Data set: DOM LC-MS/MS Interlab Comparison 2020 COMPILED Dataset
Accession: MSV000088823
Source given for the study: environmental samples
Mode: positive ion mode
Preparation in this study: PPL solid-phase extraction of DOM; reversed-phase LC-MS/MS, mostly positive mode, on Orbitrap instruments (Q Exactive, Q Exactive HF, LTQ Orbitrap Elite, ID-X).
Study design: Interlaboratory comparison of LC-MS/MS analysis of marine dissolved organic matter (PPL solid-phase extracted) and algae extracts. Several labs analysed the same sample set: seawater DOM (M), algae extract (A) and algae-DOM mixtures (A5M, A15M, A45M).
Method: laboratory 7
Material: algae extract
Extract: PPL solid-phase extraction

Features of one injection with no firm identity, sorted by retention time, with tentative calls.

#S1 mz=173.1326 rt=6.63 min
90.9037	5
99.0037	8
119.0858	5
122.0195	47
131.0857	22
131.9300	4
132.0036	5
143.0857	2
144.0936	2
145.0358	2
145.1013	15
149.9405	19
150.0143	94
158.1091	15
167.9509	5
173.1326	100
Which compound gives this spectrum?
The ion is C13H17+. Much of the strong signal is not assigned to this ion.

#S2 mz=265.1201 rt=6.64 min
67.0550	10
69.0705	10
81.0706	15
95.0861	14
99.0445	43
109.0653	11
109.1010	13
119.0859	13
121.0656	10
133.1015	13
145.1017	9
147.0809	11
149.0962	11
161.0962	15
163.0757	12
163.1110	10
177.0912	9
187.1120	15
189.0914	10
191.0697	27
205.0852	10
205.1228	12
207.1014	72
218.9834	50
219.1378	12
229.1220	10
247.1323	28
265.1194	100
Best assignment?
Best ion formula, uncertain: C13H22KO3+. Another ion of the same compound would help confirm this.

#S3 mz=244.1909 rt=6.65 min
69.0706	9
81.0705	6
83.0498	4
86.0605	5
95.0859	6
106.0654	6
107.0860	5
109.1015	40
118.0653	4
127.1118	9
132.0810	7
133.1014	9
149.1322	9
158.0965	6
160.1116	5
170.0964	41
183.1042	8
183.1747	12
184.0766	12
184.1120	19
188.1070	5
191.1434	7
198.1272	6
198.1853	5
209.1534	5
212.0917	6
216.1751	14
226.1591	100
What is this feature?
Best ion formula, uncertain: C13H26NO3+.

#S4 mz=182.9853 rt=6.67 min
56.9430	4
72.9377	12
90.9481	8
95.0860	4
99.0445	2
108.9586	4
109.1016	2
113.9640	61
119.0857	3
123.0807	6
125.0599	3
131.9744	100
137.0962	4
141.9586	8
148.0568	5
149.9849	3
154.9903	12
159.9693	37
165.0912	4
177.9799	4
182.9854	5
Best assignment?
Reads as inorganic or metal-containing ion. This scan alone may not settle the call.

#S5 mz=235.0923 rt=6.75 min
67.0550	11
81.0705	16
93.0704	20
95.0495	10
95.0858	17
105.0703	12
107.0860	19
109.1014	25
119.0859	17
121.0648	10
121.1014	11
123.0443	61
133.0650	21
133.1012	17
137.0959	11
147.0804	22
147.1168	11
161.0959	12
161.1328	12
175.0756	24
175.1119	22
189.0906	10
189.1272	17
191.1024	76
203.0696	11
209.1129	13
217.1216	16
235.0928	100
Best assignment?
Losses from the precursor: CO2 to 191.1024. By mass alone: 133.1012 C10H13+, 121.0648 C8H9O+, 119.0859 C9H11+, 107.0860 C8H11+, 105.0703 C8H9+, 95.0858 C7H11+, 95.0495 C6H7O+, 93.0704 C7H9+, 81.0705 C6H9+. Formula: undetermined. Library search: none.

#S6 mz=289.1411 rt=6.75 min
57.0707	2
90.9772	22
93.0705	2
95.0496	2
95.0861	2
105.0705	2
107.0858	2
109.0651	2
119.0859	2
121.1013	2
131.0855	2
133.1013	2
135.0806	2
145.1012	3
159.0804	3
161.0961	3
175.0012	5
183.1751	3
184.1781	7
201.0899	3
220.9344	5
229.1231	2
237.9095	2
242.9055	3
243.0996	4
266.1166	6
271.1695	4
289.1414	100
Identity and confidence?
The ion is C15H22NaO4+. Another ion of the same compound would help confirm this.

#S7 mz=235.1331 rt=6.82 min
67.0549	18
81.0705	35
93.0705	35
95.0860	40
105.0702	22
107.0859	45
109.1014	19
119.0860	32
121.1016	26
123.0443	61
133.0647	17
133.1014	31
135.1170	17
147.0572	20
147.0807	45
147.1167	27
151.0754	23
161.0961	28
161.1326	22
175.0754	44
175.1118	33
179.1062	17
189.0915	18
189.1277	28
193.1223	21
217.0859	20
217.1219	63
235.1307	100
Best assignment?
Losses from the precursor: C2H2O to 193.1223, CH2O2 to 189.1277, C2H4O2 to 175.1118, C2H2O3 to 161.1326. By mass alone: 161.1326 C12H17+, 161.0961 C11H13O+, 135.1170 C10H15+, 133.1014 C10H13+, 133.0647 C9H9O+, 123.0443 C7H7O2+, 121.1016 C9H13+, 119.0860 C9H11+, 109.1014 C8H13+, 107.0859 C8H11+, 105.0702 C8H9+, 95.0860 C7H11+, 93.0705 C7H9+, 81.0705 C6H9+, 67.0549 C5H7+. Formula: undetermined. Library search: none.

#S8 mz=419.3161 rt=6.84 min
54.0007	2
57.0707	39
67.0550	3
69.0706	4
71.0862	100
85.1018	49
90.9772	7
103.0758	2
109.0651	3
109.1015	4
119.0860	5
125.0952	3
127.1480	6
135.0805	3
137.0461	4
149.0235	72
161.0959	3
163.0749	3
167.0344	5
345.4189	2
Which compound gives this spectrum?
C26H43O4+; most likely C26H42O4 as [M+H]+. No structure assigned. Class: Benzene and substituted derivatives.
Fragment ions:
- 167.0344 C8H7O4+
- 149.0235 C8H5O3+
- 127.1480 C9H19+
- 119.0860 C9H11+
- 109.1015 C8H13+
- 85.1018 C6H13+
- 71.0862 C5H11+
- 57.0707 C4H9+
Possible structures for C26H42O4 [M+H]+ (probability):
- Diisononyl phthalate, CC(C)CCCCCCOC(=O)c1ccccc1C(=O)OCCCCCCC(C)C 0.30
- Bis(3,5,5-trimethylhexyl) phthalate, CC(CCOC(=O)c1ccccc1C(=O)OCCC(C)CC(C)(C)C)CC(C)(C)C 0.05
- bis(2,4-dimethylheptyl) benzene-1,2-dicarboxylate, CCCC(C)CC(C)COC(=O)c1ccccc1C(=O)OCC(C)CC(C)CCC 0.03
- other 0.62

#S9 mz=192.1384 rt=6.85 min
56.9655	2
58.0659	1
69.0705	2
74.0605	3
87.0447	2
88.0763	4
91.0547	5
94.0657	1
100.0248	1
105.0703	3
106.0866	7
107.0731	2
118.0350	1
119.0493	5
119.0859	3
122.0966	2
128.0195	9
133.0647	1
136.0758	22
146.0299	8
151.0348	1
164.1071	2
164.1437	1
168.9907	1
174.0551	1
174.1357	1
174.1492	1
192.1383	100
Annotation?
C12H18NO+; most likely C12H17NO as [M+H]+. No structure assigned.
Fragment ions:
- 192.1383 C12H18NO+ (precursor)
- 164.1437 C11H18N+ (CO lost)
- 164.1071 C10H14NO+ (C2H4 lost)
- 136.0758 C8H10NO+ (C4H8 lost)
- 133.0647 C9H9O+ (C3H9N lost)
- 122.0966 C8H12N+ (C4H6O lost)
- 119.0859 C9H11+ (C3H7NO lost)
- 119.0493 C8H7O+ (C4H11N lost)
- 105.0703 C8H9+ (C4H9NO lost)
- 94.0657 C6H8N+ (C6H10O lost)
- 91.0547 C7H7+ (C5H11NO lost)
- 88.0763 C4H10NO+ (C8H8 lost)
- 74.0605 C3H8NO+ (C9H10 lost)
- 69.0705 C5H9+ (C7H9NO lost)
- 58.0659 C3H8N+ (C9H10O lost)

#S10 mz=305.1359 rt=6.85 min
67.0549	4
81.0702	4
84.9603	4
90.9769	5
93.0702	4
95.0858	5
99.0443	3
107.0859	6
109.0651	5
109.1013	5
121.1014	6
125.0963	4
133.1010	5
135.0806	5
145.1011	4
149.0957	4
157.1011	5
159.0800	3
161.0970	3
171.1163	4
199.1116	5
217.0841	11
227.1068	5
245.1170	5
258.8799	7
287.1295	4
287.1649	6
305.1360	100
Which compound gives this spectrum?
Best ion formula, uncertain: C15H22NaO5+.
Fragment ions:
- 305.1360 C15H22NaO5+ (precursor)
- 245.1170 C15H17O3+ (H5NaO2 lost)
- 227.1068 C15H15O2+ (H7NaO3 lost)
- 217.0841 C11H14NaO3+ (C4H8O2 lost)
- 199.1116 C14H15O+ (CH7NaO4 lost)
- 161.0970 C11H13O+ (C4H9NaO4 lost)
- 159.0800 C11H11O+ (C4H11NaO4 lost)
- 157.1011 C12H13+ (C3H9NaO5 lost)
- 149.0957 C10H13O+ (C5H9NaO4 lost)
- 145.1011 C11H13+ (C4H9NaO5 lost)
- 135.0806 C9H11O+ (C6H11NaO4 lost)
- 133.1010 C10H13+ (C5H9NaO5 lost)
- 125.0963 C8H13O+ (C7H9NaO4 lost)
- 121.1014 C9H13+ (C6H9NaO5 lost)
- 109.1013 C8H13+ (C7H9NaO5 lost)
- 109.0651 C7H9O+ (C8H13NaO4 lost)
- 107.0859 C8H11+ (C7H11NaO5 lost)
- 99.0443 C5H7O2+
- 95.0858 C7H11+
- 93.0702 C7H9+
- 81.0702 C6H9+
- 67.0549 C5H7+
Possible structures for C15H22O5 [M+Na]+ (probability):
- artemisinin, CC1CCC2C(C)C(=O)OC3OC4(C)CCC1C32OO4 0.21
- other 0.79

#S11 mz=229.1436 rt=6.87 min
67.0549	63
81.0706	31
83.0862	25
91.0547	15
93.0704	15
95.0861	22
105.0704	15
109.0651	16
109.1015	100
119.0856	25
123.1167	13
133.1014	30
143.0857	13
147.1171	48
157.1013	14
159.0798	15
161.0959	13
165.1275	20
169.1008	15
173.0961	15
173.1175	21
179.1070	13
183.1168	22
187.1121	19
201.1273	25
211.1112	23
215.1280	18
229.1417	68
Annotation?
Losses from the precursor: CH2O2 + H2O to 165.1275, C6H10O4 to 83.0862. Ranked ion formulas (unconfirmed): C12H21O4+ 0.69. If right, neutral C12H20O4, [M+H]+. Under C12H21O4+: main product ions: 215.1280 C11H19O4+, 179.1070 C11H15O2+, 173.1175 C9H17O3+, 165.1275 C11H17O+, 161.0959 C11H13O+, 157.1013 C12H13+, 147.1171 C11H15+, 143.0857 C11H11+, 133.1014 C10H13+, 123.1167 C9H15+, 119.0856 C9H11+, 109.1015 C8H13+, 109.0651 C7H9O+, 105.0704 C8H9+, 95.0861 C7H11+, 93.0704 C7H9+, 91.0547 C7H7+, 83.0862 C6H11+, 81.0706 C6H9+, 67.0549 C5H7+. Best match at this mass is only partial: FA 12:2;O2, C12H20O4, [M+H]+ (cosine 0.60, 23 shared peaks). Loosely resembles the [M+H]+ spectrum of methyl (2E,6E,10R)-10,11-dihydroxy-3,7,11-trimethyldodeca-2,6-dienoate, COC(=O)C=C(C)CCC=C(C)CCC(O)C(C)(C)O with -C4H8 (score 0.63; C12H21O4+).

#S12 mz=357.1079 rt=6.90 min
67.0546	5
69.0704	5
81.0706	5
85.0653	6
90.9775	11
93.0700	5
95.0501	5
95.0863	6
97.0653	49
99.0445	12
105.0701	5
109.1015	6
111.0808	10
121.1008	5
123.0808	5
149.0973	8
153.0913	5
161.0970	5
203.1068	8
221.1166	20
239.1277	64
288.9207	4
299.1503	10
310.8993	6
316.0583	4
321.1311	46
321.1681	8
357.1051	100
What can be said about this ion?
Losses from the precursor: HCl to 321.1311. By mass alone: 123.0808 C8H11O+, 111.0808 C7H11O+, 109.1015 C8H13+, 105.0701 C8H9+, 99.0445 C5H7O2+, 97.0653 C6H9O+, 95.0863 C7H11+, 93.0700 C7H9+, 85.0653 C5H9O+, 81.0706 C6H9+, 69.0704 C5H9+, 67.0546 C5H7+. Formula: undetermined. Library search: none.

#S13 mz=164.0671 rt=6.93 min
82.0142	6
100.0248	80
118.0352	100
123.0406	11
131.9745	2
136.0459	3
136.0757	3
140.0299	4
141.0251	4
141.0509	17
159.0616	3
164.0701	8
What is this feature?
Probably not a sample metabolite as such: magnesium adduct ion, MgC6H10N3O+.

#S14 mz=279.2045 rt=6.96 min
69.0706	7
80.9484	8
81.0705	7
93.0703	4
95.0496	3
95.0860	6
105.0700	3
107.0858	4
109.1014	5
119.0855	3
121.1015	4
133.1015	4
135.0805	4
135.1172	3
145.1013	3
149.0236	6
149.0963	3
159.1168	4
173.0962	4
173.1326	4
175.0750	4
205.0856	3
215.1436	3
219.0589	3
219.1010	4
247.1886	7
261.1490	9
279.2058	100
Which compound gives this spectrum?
C14H28N2NaO2+; most likely C14H28N2O2 as [M+Na]+. No structure assigned. Class: Fatty Acyls. Another ion of the same compound would help confirm this.
Fragment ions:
- 279.2058 C14H28N2NaO2+ (precursor)
- 173.1326 C13H17+ (CH11N2NaO2 lost)
- 159.1168 C12H15+ (C2H13N2NaO2 lost)
- 149.0963 C10H13O+ (C4H15N2NaO lost)
- 145.1013 C11H13+ (C3H15N2NaO2 lost)
- 135.1172 C10H15+ (C4H13N2NaO2 lost)
- 135.0805 C9H11O+ (C5H17N2NaO lost)
- 133.1015 C10H13+ (C4H15N2NaO2 lost)
- 121.1015 C9H13+ (C5H15N2NaO2 lost)
- 119.0855 C9H11+ (C5H17N2NaO2 lost)
- 109.1014 C8H13+ (C6H15N2NaO2 lost)
- 107.0858 C8H11+ (C6H17N2NaO2 lost)
- 105.0700 C8H9+ (C6H19N2NaO2 lost)
- 95.0860 C7H11+ (C7H17N2NaO2 lost)
- 95.0496 C6H7O+ (C8H21N2NaO lost)
- 93.0703 C7H9+ (C7H19N2NaO2 lost)
- 81.0705 C6H9+ (C8H19N2NaO2 lost)
- 69.0706 C5H9+

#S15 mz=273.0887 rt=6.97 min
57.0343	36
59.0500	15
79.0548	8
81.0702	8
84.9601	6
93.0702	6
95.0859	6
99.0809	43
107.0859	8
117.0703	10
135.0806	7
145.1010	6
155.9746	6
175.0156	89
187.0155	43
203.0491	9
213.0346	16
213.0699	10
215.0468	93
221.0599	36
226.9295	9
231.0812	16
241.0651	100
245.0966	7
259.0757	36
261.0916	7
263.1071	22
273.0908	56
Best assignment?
By mass alone: 135.0806 C9H11O+, 117.0703 C9H9+, 107.0859 C8H11+, 99.0809 C6H11O+, 95.0859 C7H11+, 93.0702 C7H9+, 81.0702 C6H9+, 79.0548 C6H7+. Formula: undetermined. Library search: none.

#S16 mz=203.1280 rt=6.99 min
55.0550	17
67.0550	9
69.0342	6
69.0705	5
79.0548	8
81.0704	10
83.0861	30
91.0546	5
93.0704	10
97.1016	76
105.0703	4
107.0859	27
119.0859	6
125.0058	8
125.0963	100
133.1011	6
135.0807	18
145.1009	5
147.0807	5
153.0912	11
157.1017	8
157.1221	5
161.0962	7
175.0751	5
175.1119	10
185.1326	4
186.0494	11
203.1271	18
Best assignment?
[M+H]+ of C10H18O4; best candidate, uncertain: COC(=O)CCCCCCCC(=O)O.
Fragment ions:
- 203.1271 C10H19O4+ (precursor)
- 157.1221 C9H17O2+ (CH2O2 lost)
- 153.0912 C9H13O2+ (CH6O2 lost)
- 135.0807 C9H11O+ (CH8O3 lost)
- 125.0963 C8H13O+ (C2H6O3 lost)
- 119.0859 C9H11+ (CH8O4 lost)
- 107.0859 C8H11+ (C2H8O4 lost)
- 105.0703 C8H9+ (C2H10O4 lost)
- 97.1016 C7H13+ (C3H6O4 lost)
- 93.0704 C7H9+ (C3H10O4 lost)
- 91.0546 C7H7+ (C3H12O4 lost)
- 83.0861 C6H11+ (C4H8O4 lost)
- 81.0704 C6H9+ (C4H10O4 lost)
- 79.0548 C6H7+ (C4H12O4 lost)
- 69.0705 C5H9+ (C5H10O4 lost)
- 69.0342 C4H5O+ (C6H14O3 lost)
- 67.0550 C5H7+ (C5H12O4 lost)
- 55.0550 C4H7+ (C6H12O4 lost)
Possible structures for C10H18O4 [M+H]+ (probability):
- COC(=O)CCCCCCCC(=O)O 0.64
- Sebacic acid, O=C(O)CCCCCCCCC(=O)O 0.09
- other 0.27

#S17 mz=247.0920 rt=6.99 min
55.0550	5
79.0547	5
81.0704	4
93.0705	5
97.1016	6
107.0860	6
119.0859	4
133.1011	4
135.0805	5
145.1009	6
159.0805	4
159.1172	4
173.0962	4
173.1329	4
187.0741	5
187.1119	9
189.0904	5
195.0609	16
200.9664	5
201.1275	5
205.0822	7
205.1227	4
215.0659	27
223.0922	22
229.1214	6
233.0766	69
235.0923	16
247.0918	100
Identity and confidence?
Losses from the precursor: CH4O to 215.0659, C2H2O to 205.0822. By mass alone: 173.0962 C12H13O+, 159.1172 C12H15+, 159.0805 C11H11O+, 135.0805 C9H11O+, 133.1011 C10H13+, 119.0859 C9H11+, 107.0860 C8H11+, 93.0705 C7H9+, 81.0704 C6H9+, 79.0547 C6H7+. Formula: undetermined. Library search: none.

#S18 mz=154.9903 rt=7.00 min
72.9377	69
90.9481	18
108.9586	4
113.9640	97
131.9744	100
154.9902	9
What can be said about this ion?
Reads as inorganic or metal-containing ion.

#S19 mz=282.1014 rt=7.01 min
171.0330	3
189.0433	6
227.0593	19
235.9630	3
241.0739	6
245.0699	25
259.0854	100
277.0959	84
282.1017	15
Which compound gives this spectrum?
Reads as metal adduct ion.
